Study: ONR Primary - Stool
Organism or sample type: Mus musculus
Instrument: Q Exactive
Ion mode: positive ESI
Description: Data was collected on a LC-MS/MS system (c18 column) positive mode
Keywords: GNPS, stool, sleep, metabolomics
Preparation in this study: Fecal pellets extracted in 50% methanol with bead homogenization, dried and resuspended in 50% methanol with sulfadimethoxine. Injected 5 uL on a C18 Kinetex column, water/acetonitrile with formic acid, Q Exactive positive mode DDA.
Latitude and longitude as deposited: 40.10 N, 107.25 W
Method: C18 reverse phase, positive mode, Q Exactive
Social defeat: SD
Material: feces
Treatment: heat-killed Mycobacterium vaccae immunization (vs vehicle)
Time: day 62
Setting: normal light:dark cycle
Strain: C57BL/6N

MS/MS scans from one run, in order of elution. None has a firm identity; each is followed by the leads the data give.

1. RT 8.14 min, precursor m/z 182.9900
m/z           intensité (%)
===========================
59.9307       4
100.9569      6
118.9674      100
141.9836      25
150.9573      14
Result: Reads as inorganic or metal-containing ion. (p = 0.80)

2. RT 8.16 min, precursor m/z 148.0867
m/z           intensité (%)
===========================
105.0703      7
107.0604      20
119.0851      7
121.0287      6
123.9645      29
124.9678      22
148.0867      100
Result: Ion formula probably C8H10N3+.

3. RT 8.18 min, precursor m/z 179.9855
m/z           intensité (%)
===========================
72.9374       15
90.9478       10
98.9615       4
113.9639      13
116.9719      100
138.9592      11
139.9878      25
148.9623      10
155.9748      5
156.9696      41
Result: Reads as iron adduct ion (FeC5H6N3O+). (p = 0.97)

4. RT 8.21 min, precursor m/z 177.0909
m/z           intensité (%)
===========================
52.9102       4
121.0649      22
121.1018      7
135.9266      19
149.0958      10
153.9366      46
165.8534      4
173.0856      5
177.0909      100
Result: The ion is C11H13O2+.

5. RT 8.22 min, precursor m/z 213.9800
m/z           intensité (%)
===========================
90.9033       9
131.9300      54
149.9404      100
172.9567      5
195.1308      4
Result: Reads as inorganic or metal-containing ion. (p = 0.80)

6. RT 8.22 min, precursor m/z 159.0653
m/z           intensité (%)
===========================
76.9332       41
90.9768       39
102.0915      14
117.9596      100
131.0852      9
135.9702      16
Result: Reads as inorganic or metal-containing ion. (p = 0.80)

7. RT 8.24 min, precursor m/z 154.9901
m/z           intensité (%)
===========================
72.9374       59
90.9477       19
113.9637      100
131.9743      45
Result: Reads as inorganic or metal-containing ion. (p = 0.80)

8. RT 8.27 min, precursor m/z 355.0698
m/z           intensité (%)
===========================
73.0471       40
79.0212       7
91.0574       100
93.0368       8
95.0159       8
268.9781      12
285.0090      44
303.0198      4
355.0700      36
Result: Reads as siloxane background ion. (p = 0.95)

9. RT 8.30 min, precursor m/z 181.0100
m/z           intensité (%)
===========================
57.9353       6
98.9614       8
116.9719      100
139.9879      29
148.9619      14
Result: Reads as inorganic or metal-containing ion. (p = 0.80)

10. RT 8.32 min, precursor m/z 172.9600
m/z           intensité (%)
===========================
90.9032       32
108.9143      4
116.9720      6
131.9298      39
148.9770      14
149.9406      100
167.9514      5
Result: Reads as inorganic or metal-containing ion. (p = 0.80)

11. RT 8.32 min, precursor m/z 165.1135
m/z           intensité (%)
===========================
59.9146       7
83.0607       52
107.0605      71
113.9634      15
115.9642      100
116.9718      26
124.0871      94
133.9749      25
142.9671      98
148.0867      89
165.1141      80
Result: Ion formula probably C8H13N4+. (p = 0.80).
Peak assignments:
- 83.0607 C4H7N2+ (C4H6N2 lost)
- 107.0605 C6H7N2+ (C2H6N2 lost)
- 124.0871 C6H10N3+ (C2H3N lost)
- 148.0867 C8H10N3+ (NH3 lost)
- 165.1141 precursor

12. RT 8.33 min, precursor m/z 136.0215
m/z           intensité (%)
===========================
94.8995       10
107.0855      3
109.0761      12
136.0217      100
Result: Ion formula probably C7H6NS+.

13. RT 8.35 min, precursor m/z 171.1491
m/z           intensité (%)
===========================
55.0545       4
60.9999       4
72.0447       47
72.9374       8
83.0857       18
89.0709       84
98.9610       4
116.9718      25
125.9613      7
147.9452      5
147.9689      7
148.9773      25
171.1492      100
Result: Tentatively 3-Cyclohexyl-1,1-dimethylurea, CN(C)C(=O)NC1CCCCC1 (C9H18N2O, [M+H]+). (p = 0.58).
Structure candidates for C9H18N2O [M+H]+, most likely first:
- 3-Cyclohexyl-1,1-dimethylurea, CN(C)C(=O)NC1CCCCC1, p=0.58
- not listed, p=0.42
Peak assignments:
- 55.0545 C4H7+
- 72.0447 C3H6NO+ (C6H13N lost)
- 83.0857 C6H11+ (C3H8N2O lost)
- 89.0709 C3H9N2O+ (C6H10 lost)
- 171.1492 precursor

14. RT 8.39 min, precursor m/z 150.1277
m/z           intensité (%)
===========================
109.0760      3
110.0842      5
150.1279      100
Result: The ion is C10H16N+. A better scan would help confirm this.

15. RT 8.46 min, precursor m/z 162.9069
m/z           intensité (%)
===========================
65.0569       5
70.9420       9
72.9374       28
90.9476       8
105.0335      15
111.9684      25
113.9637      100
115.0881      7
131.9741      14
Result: Reads as inorganic or metal-containing ion. (p = 0.80)

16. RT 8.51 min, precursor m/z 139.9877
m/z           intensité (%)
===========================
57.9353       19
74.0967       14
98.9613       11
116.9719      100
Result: Reads as inorganic or metal-containing ion. (p = 0.80)
